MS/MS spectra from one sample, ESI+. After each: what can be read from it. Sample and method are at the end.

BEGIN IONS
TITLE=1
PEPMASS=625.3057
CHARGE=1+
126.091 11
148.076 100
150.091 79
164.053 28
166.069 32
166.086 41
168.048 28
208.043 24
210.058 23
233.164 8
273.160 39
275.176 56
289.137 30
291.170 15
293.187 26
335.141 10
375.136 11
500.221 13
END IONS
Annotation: C33H45N4O6S+; most likely C33H44N4O6S as [M+H]+. No structure assigned. Likely class: Tetrapyrroles and derivatives. Confidence 0.75. Elutes at 276 s.
Peak formulas, by exact mass: 500.221 C26H34N3O5S+; 293.187 C16H25N2O3+; 291.170 C16H23N2O3+; 289.137 C16H21N2OS+; 275.176 C16H23N2O2+; 273.160 C16H21N2O2+; 233.164 C14H21N2O+; 210.058 C10H12NO2S+; 208.043 C10H10NO2S+; 168.048 C8H10NOS+; 166.086 C9H12NO2+; 166.069 C9H12NS+; 164.053 C9H10NS+; 150.091 C9H12NO+; 148.076 C9H10NO+; 126.091 C7H12NO+

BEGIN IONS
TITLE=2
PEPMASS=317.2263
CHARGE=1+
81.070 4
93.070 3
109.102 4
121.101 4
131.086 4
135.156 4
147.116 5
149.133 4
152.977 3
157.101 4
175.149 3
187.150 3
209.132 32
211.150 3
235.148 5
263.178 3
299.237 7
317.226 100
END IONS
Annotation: Ion formula probably C24H29+. Possibly formed in the source. Confidence 0.52. Elutes at 278 s.
Peak formulas, by exact mass: 317.226 precursor; 235.148 C18H19+ loss of C6H10; 209.132 C16H17+; 175.149 C13H19+; 157.101 C12H13+; 149.133 C11H17+; 147.116 C11H15+; 131.086 C10H11+; 121.101 C9H13+; 109.102 C8H13+; 93.070 C7H9+; 81.070 C6H9+

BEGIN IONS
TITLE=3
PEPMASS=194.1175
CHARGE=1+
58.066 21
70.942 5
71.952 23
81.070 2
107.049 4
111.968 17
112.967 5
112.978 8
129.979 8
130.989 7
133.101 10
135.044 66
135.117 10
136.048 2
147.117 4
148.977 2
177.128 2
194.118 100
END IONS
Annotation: C11H16NO2+; most likely C11H16NO2 as [M]+. No structure assigned. Confidence 0.79. Elutes at 280 s.
Structure candidates for C11H16NO2 [M]+, most likely first: (4-carboxyphenyl)methyl-trimethylazanium, C[N+](C)(C)Cc1ccc(C(=O)O)cc1, p=48%; (3-carboxyphenyl)methyl-trimethylazanium, C[N+](C)(C)Cc1cccc(C(=O)O)c1, p=3%; other, p=49%
Peak formulas, by exact mass: 194.118 precursor; 135.117 C10H15+ loss of CHNO2; 135.044 C8H7O2+ loss of C3H9N; 133.101 C10H13+ loss of CH3NO2; 107.049 C7H7O+ loss of C4H9NO; 58.066 C3H8N+

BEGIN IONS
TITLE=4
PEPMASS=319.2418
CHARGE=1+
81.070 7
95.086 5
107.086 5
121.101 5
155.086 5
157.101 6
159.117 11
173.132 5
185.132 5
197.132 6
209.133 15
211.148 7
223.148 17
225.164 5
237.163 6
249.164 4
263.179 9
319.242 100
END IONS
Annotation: Ion formula probably C24H31+. Confidence 0.77. Elutes at 281 s.
Peak formulas, by exact mass: 319.242 precursor; 263.179 C20H23+ loss of C4H8; 249.164 C19H21+ loss of C5H10; 237.163 C18H21+ loss of C6H10; 225.164 C17H21+ loss of C7H10; 223.148 C17H19+ loss of C7H12; 211.148 C16H19+; 209.133 C16H17+; 197.132 C15H17+; 185.132 C14H17+; 173.132 C13H17+; 159.117 C12H15+; 157.101 C12H13+; 155.086 C12H11+; 121.101 C9H13+; 107.086 C8H11+; 95.086 C7H11+; 81.070 C6H9+

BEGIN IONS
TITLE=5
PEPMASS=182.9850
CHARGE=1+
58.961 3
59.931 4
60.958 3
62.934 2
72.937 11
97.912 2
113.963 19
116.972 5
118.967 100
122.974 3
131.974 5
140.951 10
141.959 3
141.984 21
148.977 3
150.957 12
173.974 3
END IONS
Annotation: Reads as inorganic or metal-containing ion. Confidence 0.80. Elutes at 285 s.

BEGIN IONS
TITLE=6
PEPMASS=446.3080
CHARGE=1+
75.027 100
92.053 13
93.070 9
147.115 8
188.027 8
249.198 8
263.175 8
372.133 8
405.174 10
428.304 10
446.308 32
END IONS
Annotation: Tentatively CSCCNC(=O)CCC(C)C1CCC2C3C(O)CC4CC(O)CCC4(C)C3CC(O)C12C (C27H47NO4S, [M+H-2H2O]+). This scan alone may not settle the call. Confidence 0.61. Elutes at 286 s.
Structure candidates for C27H47NO4S [M+H-2H2O]+, most likely first: CSCCNC(=O)CCC(C)C1CCC2C3C(O)CC4CC(O)CCC4(C)C3CC(O)C12C, p=61%; other, p=39%
Peak formulas, by exact mass: 446.308 precursor; 93.070 C7H9+; 92.053 C3H10NS+; 75.027 C3H7S+

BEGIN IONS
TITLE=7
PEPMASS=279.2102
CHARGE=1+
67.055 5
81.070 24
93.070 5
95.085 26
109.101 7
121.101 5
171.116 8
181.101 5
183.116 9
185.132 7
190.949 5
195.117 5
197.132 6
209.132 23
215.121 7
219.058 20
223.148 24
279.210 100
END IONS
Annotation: Ion formula probably C21H27+. Another ion of the same compound would help confirm this. Confidence 0.86. Elutes at 289 s.
Peak formulas, by exact mass: 279.210 precursor; 223.148 C17H19+ loss of C4H8; 209.132 C16H17+ loss of C5H10; 197.132 C15H17+ loss of C6H10; 195.117 C15H15+ loss of C6H12; 185.132 C14H17+ loss of C7H10; 183.116 C14H15+ loss of C7H12; 181.101 C14H13+ loss of C7H14; 171.116 C13H15+; 121.101 C9H13+; 109.101 C8H13+; 95.085 C7H11+; 93.070 C7H9+; 81.070 C6H9+; 67.055 C5H7+

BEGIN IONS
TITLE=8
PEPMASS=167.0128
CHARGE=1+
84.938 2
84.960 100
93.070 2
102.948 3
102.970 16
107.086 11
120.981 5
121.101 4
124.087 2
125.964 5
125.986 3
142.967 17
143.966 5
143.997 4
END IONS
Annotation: Reads as inorganic or metal-containing ion. Confidence 0.80. Elutes at 292 s.

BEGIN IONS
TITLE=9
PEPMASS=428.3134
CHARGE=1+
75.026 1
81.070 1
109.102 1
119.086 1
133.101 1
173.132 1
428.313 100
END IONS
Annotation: C25H43NNaO3+; most likely C25H43NO3 as [M+Na]+. No structure assigned. Confidence 0.70. Elutes at 293 s.
Structure candidates for C25H43NO3 [M+Na]+, most likely first: Minaxolone, CCOC1CC2(C)C(CCC3C4CCC(C(C)=O)C4(C)CC(N(C)C)C32)CC1O, p=29%; CC(CCC(=O)NO)C1CCC2C1(C)CCC1C3(C)CCC(O)CC3CCC12C, p=4%; other, p=67%
Peak formulas, by exact mass: 428.313 precursor; 173.132 C13H17+; 133.101 C10H13+; 119.086 C9H11+; 109.102 C8H13+; 81.070 C6H9+

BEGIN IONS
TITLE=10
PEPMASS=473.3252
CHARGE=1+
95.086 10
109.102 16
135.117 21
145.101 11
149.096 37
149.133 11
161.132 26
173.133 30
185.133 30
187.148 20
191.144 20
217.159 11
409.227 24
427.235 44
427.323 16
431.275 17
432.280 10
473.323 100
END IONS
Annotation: C29H45O5+; most likely C29H44O5 as [M+H]+. No structure assigned. This scan alone may not settle the call. Confidence 0.82. Elutes at 294 s.
Peak formulas, by exact mass: 473.323 precursor; 217.159 C15H21O+; 191.144 C13H19O+; 187.148 C14H19+; 185.133 C14H17+; 173.133 C13H17+; 161.132 C12H17+; 149.133 C11H17+; 149.096 C10H13O+; 145.101 C11H13+; 135.117 C10H15+; 109.102 C8H13+; 95.086 C7H11+

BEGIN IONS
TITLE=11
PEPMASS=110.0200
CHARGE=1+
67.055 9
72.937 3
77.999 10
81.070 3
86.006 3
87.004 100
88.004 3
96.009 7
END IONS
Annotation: Probably not a sample metabolite as such: magnesium adduct ion, MgC2H4N3O+. This scan alone may not settle the call. Confidence 0.90. Elutes at 296 s.

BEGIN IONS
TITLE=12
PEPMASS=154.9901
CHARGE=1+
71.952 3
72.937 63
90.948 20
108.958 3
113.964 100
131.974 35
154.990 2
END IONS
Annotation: Reads as inorganic or metal-containing ion. Confidence 0.80. Elutes at 297 s.

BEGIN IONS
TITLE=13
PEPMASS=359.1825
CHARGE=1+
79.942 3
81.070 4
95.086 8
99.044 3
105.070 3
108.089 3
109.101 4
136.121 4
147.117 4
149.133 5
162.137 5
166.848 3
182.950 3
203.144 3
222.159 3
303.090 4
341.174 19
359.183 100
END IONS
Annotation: Ion formula probably C19H28NaO5+. Confidence 0.76. Elutes at 297 s.
Peak formulas, by exact mass: 359.183 precursor; 341.174 C19H26NaO4+ loss of H2O; 149.133 C11H17+; 147.117 C11H15+; 109.101 C8H13+; 105.070 C8H9+; 99.044 C5H7O2+; 95.086 C7H11+; 81.070 C6H9+

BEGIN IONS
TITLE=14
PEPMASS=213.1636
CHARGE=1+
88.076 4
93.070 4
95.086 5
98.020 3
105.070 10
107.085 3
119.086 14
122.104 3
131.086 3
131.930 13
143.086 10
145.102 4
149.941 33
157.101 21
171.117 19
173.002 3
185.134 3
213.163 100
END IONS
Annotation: Ion formula probably C16H21+. Confidence 0.64. Elutes at 298 s.
Peak formulas, by exact mass: 213.163 precursor; 171.117 C13H15+ loss of C3H6; 157.101 C12H13+ loss of C4H8; 145.102 C11H13+ loss of C5H8; 143.086 C11H11+ loss of C5H10; 131.086 C10H11+ loss of C6H10; 119.086 C9H11+ loss of C7H10; 107.085 C8H11+; 105.070 C8H9+; 95.086 C7H11+; 93.070 C7H9+

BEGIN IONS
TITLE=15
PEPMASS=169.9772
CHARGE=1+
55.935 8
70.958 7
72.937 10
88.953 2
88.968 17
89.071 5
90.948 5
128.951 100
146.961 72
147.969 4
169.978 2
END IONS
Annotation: Reads as inorganic or metal-containing ion. Confidence 0.80. Elutes at 300 s.

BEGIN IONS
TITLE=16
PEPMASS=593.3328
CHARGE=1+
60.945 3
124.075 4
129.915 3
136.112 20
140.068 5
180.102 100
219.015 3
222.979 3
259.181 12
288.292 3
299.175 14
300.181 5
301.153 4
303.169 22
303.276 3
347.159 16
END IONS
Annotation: Tentatively Urobilinogen, CCC1=C(C)C(Cc2[nH]c(Cc3[nH]c(CC4NC(=O)C(C)=C4CC)c(C)c3CCC(=O)O)c(CCC(=O)O)c2C)NC1=O (C33H44N4O6, [M+H]+). Likely class: Tetrapyrroles and derivatives. Confidence 0.60. Elutes at 302 s.
Structure candidates for C33H44N4O6 [M+H]+, most likely first: Urobilinogen, CCC1=C(C)C(Cc2[nH]c(Cc3[nH]c(CC4NC(=O)C(C)=C4CC)c(C)c3CCC(=O)O)c(CCC(=O)O)c2C)NC1=O, p=60%; CCC1=C(C)C(Cc2[nH]c(Cc3[nH]c(CC4NC(=O)C(CC)=C4C)c(C)c3CCC(=O)O)c(CCC(=O)O)c2C)NC1=O, p=8%; other, p=32%
Peak formulas, by exact mass: 347.159 C18H23N2O5+; 299.175 C18H23N2O2+; 259.181 C16H23N2O+; 180.102 C10H14NO2+; 136.112 C9H14N+

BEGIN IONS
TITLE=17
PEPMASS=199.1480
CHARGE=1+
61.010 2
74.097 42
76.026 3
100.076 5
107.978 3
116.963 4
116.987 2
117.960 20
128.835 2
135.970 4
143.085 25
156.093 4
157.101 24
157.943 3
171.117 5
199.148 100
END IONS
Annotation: Ion formula probably C15H19+. Elutes at 304 s.

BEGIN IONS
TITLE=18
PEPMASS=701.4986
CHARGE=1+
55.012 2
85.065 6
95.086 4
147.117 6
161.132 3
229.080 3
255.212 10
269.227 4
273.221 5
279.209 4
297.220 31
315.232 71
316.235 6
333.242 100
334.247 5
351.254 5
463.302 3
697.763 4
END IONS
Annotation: Ion formula probably C42H69O8+. Likely class: Steroids and steroid derivatives. Confidence 0.78. Elutes at 305 s.
Peak formulas, by exact mass: 351.254 C21H35O4+; 333.242 C21H33O3+; 315.232 C21H31O2+; 297.220 C21H29O+; 273.221 C19H29O+; 269.227 C20H29+; 255.212 C19H27+; 147.117 C11H15+; 85.065 C5H9O+

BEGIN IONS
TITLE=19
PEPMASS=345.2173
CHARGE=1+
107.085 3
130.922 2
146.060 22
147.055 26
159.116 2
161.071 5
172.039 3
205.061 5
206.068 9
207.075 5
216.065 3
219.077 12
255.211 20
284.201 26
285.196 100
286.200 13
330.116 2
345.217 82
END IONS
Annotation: C20H29N2O3+; most likely C20H28N2O3 as [M+H]+. No structure assigned. Confidence 0.84. Elutes at 305 s.
Peak formulas, by exact mass: 345.217 precursor; 285.196 C18H25N2O+ loss of C2H4O2; 284.201 C19H26NO+ loss of CH3NO2; 255.211 C19H27+ loss of CH2N2O3; 219.077 C11H11N2O3+; 205.061 C10H9N2O3+; 161.071 C9H9N2O+; 147.055 C8H7N2O+; 146.060 C9H8NO+

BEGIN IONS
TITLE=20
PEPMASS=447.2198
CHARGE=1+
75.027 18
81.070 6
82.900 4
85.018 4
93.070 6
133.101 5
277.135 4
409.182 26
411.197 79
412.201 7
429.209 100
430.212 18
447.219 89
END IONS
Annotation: Precursor loses H2O to 429.209. Fragments with one fitting formula: 93.070 C7H9+, 81.070 C6H9+. Elutes at 308 s.

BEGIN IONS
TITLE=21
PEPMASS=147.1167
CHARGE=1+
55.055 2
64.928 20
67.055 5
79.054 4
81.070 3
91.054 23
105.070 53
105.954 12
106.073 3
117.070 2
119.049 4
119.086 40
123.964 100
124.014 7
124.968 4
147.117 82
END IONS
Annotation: Ion formula probably C11H15+. Elutes at 309 s.

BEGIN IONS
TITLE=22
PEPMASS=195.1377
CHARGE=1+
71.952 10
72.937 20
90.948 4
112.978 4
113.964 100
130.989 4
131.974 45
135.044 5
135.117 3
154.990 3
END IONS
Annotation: C12H19O2+; most likely C12H18O2 as [M+H]+. No structure assigned. Some main peaks are unassigned, so the spectrum may be mixed. Elutes at 310 s.

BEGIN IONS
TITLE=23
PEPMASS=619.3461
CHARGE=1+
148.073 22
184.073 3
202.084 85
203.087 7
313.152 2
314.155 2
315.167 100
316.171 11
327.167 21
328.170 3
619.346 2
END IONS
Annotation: [M+Na]+ of C33H48N4O6, probably Stercobilinogen, CCC1C(=O)NC(Cc2[nH]c(Cc3[nH]c(CC4NC(=O)C(C)C4CC)c(C)c3CCC(=O)O)c(CCC(=O)O)c2C)C1C. Confidence 0.77. Elutes at 310 s.
Structure candidates for C33H48N4O6 [M+Na]+, most likely first: Stercobilinogen, CCC1C(=O)NC(Cc2[nH]c(Cc3[nH]c(CC4NC(=O)C(C)C4CC)c(C)c3CCC(=O)O)c(CCC(=O)O)c2C)C1C, p=77%; other, p=23%
Peak formulas, by exact mass: 619.346 precursor; 202.084 C10H13NNaO2+; 148.073 C7H11NNaO+

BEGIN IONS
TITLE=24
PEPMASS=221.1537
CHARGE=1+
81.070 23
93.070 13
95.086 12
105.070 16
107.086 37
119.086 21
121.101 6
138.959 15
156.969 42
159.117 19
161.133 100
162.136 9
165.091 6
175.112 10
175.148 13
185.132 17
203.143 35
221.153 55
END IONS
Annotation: C14H21O2+; most likely C14H20O2 as [M+H]+. No structure assigned. Confidence 0.89. Elutes at 310 s.
Structure candidates for C14H20O2 [M+H]+, most likely first: C=C1CCCC2(C)CC3OC(=O)CC3CC12, p=10%; other, p=90%
Peak formulas, by exact mass: 221.153 precursor; 203.143 C14H19O+ loss of H2O; 185.132 C14H17+ loss of 2 H2O; 175.148 C13H19+ loss of CH2O2; 175.112 C12H15O+ loss of C2H6O; 165.091 C10H13O2+ loss of C4H8; 161.133 C12H17+ loss of C2H4O2; 159.117 C12H15+ loss of C2H6O2; 121.101 C9H13+; 119.086 C9H11+; 107.086 C8H11+; 105.070 C8H9+; 95.086 C7H11+; 93.070 C7H9+; 81.070 C6H9+

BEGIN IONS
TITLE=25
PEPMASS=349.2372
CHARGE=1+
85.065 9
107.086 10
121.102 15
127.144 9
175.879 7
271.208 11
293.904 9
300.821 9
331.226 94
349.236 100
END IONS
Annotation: C21H33O4+; most likely C21H32O4 as [M+H]+. No structure assigned. Confidence 0.86. Elutes at 312 s.
Peak formulas, by exact mass: 349.236 precursor; 331.226 C21H31O3+ loss of H2O; 121.102 C9H13+; 107.086 C8H11+; 85.065 C5H9O+

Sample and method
Species: Rattus
MS platform: Q Exactive
Preparation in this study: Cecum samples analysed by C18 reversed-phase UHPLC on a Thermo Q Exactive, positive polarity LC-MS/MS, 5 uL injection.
Material: cecum
Method: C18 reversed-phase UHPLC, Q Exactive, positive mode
Study: SEED - Rat Cecum
Accession: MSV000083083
